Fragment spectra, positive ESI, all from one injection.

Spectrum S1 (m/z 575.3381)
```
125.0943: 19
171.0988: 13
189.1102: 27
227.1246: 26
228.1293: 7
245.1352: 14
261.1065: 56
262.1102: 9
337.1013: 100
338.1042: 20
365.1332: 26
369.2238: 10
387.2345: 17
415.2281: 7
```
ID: Ion formula probably C29H51O11+. Some main peaks are unassigned, so the spectrum may be mixed. RT 346 s.

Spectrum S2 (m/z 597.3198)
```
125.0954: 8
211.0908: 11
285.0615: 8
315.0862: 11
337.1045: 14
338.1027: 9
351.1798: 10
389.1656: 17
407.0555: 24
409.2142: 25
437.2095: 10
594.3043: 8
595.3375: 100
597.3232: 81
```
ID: Ion formula C29H50NaO11+; adduct and structure open. This scan alone may not settle the call. Some main peaks are unassigned, so the spectrum may be mixed. RT 346 s.

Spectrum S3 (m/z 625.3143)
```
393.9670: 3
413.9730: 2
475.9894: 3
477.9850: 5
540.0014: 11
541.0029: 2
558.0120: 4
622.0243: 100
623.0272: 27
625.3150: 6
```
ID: Ion formula probably C30H50NaO12+. This scan alone may not settle the call. Some main peaks are unassigned, so the spectrum may be mixed. RT 349 s.

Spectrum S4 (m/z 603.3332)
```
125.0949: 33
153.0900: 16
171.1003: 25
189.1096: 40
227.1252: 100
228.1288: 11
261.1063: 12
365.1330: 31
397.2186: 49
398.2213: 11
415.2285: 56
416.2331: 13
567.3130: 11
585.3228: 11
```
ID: Ion formula C30H51O12+; adduct and structure open. This ion alone may not settle the call. Some main peaks are unassigned, so the spectrum may be mixed. RT 351 s.

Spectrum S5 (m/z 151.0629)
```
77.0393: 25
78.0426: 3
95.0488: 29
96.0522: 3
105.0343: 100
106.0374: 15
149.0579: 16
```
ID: C6H7N4O+; most likely C6H6N4O as [M+H]+. No structure assigned. This scan alone may not settle the call. RT 362 s.

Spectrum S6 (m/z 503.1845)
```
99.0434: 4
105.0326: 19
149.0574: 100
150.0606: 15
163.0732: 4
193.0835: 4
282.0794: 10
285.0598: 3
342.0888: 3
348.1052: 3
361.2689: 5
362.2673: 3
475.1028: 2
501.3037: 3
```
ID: Ion formula probably C26H31O10+. This scan alone may not settle the call. Some main peaks are unassigned, so the spectrum may be mixed. RT 374 s.

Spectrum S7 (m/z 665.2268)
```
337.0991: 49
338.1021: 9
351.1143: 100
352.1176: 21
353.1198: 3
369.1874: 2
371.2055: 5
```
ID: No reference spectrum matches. Candidate ion formulas, none certain: C28H41O18+ 0.42. RT 380 s.

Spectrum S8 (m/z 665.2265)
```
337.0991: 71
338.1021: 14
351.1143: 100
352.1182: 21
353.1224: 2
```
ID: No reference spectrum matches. Candidate ion formulas, none certain: C28H41O18+ 0.39. RT 382 s.

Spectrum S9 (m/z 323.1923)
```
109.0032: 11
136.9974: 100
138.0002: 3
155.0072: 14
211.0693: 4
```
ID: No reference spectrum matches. Candidate ion formulas, none certain: C17H27N2O4+ 0.08. RT 387 s.

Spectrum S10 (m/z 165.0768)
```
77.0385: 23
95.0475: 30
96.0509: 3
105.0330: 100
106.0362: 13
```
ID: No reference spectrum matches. Candidate ion formulas, none certain: C7H9N4O+ 0.83. RT 407 s.

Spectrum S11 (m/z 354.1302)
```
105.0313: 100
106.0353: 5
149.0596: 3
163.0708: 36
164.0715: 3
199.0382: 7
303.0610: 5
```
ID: Ion formula probably C18H21NNaO5+. This ion alone may not settle the call. RT 410 s.
Peaks:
- 105.0313: C5H6NaO+

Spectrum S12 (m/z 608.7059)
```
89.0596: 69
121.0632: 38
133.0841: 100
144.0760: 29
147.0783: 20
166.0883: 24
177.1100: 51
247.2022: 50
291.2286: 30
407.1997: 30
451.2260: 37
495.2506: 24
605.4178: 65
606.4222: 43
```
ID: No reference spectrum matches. Formula: undetermined. By mass alone: 89.0596 C4H9O2+. RT 414 s.

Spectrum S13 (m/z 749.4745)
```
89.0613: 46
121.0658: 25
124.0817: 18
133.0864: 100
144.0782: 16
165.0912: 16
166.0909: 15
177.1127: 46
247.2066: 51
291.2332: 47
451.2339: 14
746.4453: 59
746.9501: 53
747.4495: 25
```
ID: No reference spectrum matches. Formula: undetermined. By mass alone: 89.0613 C4H9O2+. RT 416 s.

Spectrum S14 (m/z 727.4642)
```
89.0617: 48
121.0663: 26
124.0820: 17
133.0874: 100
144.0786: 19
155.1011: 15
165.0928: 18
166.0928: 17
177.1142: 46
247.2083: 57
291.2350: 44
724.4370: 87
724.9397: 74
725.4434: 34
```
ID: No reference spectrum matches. Formula: undetermined. By mass alone: 89.0617 C4H9O2+. RT 417 s.

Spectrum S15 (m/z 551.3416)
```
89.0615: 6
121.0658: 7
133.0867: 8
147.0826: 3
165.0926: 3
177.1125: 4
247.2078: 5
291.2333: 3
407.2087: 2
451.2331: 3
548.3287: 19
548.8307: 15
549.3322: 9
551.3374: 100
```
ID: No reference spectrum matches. Formula: undetermined. By mass alone: 89.0615 C4H9O2+. RT 423 s.

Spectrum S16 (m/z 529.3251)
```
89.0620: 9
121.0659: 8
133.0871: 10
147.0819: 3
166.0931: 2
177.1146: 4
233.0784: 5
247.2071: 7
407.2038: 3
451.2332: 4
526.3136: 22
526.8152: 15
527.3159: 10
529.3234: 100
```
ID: Ion formula C26H51NaO7P+; adduct and structure open. This ion alone may not settle the call. RT 425 s.

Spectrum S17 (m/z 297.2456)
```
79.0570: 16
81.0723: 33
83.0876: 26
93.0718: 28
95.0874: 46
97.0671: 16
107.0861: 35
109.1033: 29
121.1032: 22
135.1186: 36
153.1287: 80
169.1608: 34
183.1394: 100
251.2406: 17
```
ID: Ion formula C18H33O3+; adduct and structure open. RT 427 s.
Peaks:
- 83.0876: C6H11+
- 93.0718: C7H9+
- 95.0874: C7H11+
- 107.0861: C8H11+ (loss of C10H22O3)
- 121.1032: C9H13+ (loss of C9H20O3)
- 135.1186: C10H15+ (loss of C8H18O3)
- 153.1287: C10H17O+ (loss of C8H16O2)
- 169.1608: C11H21O+ (loss of C7H12O2)
- 183.1394: C11H19O2+ (loss of C7H14O)

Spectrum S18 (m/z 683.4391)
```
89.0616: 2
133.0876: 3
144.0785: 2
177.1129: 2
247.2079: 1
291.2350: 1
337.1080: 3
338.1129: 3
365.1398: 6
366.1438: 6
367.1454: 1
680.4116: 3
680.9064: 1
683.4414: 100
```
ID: [M+Na]+ of C35H64O11; best candidate, uncertain: CCCCCCCCCc1ccc(OCCOCCOCCOCCOCCOCCOCCOCCOCCOCCO)cc1. RT 427 s.
Structure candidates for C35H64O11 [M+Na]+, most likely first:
- CCCCCCCCCc1ccc(OCCOCCOCCOCCOCCOCCOCCOCCOCCOCCO)cc1 59%
- not listed 41%
Peaks:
- 89.0616: C4H9O2+
- 133.0876: C6H13O3+
- 177.1129: C8H17O4+
- 247.2079: C17H27O+
- 291.2350: C19H31O2+
- 683.4414: C35H64NaO11+ precursor

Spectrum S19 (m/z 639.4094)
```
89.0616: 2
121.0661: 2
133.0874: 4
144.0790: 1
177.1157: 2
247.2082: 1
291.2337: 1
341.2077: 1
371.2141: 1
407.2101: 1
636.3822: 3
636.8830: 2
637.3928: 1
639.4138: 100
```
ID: Likely Nonoxynol-9, CCCCCCCCCc1ccc(OCCOCCOCCOCCOCCOCCOCCOCCOCCO)cc1 (C33H60O10, [M+Na]+). RT 428 s.
Structure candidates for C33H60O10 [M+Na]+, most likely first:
- Nonoxynol-9, CCCCCCCCCc1ccc(OCCOCCOCCOCCOCCOCCOCCOCCOCCO)cc1 76%
- not listed 24%
Peaks:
- 89.0616: C4H9O2+
- 121.0661: C8H9O+
- 133.0874: C6H13O3+
- 247.2082: C17H27O+
- 291.2337: C19H31O2+
- 639.4138: C33H60NaO10+ precursor

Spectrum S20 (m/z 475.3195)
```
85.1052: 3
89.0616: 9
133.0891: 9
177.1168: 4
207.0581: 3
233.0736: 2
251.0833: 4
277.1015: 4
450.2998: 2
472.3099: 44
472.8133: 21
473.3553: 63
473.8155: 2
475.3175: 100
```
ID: Ion formula probably C27H43N2O5+. The call may need more than this one scan. Some main peaks are unassigned, so the spectrum may be mixed. RT 434 s.

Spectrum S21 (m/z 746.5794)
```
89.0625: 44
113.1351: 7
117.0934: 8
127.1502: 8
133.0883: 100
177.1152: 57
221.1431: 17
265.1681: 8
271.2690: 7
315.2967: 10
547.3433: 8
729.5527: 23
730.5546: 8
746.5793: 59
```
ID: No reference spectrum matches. Formula: undetermined. Neutral losses: NH3 to 729.5527. By mass alone: 127.1502 C9H19+. RT 435 s.

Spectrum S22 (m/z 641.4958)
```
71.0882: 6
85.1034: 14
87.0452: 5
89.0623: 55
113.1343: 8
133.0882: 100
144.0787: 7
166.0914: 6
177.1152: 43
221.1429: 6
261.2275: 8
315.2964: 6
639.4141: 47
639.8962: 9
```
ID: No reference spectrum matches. Formula: undetermined. By mass alone: 113.1343 C8H17+, 87.0452 C4H7O2+. RT 437 s.

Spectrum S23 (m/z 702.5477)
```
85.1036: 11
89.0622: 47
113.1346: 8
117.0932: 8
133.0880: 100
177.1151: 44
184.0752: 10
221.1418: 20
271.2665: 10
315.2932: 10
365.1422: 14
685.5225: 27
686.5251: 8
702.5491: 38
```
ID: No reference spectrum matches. Formula: undetermined. Neutral losses: NH3 to 685.5225. By mass alone: 117.0932 C6H13O2+, 113.1346 C8H17+. RT 438 s.

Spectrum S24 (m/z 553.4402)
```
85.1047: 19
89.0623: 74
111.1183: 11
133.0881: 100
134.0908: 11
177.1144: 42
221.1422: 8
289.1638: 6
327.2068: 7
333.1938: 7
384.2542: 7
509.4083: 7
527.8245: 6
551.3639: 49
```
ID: Ion formula probably C28H61N2O8+. This ion alone may not settle the call. RT 439 s.

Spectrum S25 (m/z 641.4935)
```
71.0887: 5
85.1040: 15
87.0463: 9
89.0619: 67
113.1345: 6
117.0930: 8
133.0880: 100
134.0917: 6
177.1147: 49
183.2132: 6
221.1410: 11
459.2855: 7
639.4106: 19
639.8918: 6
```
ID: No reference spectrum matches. Formula: undetermined. By mass alone: 117.0930 C6H13O2+, 113.1345 C8H17+. RT 439 s.

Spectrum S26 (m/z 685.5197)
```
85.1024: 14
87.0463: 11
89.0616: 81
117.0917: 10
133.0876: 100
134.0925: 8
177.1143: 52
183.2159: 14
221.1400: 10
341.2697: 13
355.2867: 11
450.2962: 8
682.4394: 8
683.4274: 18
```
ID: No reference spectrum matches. Candidate ion formulas, none certain: C39H73O9+ 0.13. By mass alone: 89.0616 C4H9O2+, 85.1024 C6H13+. RT 443 s.

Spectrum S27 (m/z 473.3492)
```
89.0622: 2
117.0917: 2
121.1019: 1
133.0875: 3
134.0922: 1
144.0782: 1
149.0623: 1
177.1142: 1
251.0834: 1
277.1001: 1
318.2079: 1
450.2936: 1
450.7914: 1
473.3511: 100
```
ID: Ion formula probably C24H50NaO7+. This scan alone may not settle the call. RT 443 s.

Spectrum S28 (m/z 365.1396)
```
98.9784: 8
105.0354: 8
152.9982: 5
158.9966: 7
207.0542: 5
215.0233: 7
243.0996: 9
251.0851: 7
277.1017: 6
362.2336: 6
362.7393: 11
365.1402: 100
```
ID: Ion formula probably C20H22NaO5+. This scan alone may not settle the call. RT 456 s.

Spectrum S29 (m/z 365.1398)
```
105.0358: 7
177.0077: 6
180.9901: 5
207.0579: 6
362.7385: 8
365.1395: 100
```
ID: Ion formula probably C20H22NaO5+. This scan alone may not settle the call. RT 458 s.

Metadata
Sample origin: Homo sapiens
Instrument: maXis
Preparation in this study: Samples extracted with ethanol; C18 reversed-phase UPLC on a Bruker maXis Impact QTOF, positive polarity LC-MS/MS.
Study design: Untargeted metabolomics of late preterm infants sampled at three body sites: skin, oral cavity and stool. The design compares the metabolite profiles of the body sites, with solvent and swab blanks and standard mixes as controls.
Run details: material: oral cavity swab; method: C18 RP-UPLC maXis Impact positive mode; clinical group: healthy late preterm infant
